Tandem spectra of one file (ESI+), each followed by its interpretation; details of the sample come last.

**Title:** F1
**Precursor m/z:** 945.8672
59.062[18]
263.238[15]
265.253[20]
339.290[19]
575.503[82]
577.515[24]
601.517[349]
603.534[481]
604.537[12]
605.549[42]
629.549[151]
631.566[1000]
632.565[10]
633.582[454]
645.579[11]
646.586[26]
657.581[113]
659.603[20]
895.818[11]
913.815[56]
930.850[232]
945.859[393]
Best ion formula, uncertain: C60H114NO6+. The selected precursor is its M+1 isotope peak. Elutes at 656 s.

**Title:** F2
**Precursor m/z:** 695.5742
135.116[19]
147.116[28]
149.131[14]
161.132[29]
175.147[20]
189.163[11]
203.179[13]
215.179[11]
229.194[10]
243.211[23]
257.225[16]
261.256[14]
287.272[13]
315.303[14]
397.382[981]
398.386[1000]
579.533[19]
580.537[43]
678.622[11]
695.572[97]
A weak lead: CE 20:4, C47H76O2, [M+Na]+. This ion alone may not settle the call. Elutes at 658 s.

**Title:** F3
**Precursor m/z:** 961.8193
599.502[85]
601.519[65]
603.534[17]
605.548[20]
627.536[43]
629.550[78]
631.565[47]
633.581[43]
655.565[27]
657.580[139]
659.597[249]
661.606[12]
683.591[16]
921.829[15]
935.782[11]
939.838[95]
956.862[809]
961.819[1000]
Best ion formula, uncertain: C61H110NaO6+. Elutes at 659 s.

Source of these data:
Source: Mus musculus
Sample: material: plasma; time: 10 months; treatment: maternal Western diet plus BPA
Data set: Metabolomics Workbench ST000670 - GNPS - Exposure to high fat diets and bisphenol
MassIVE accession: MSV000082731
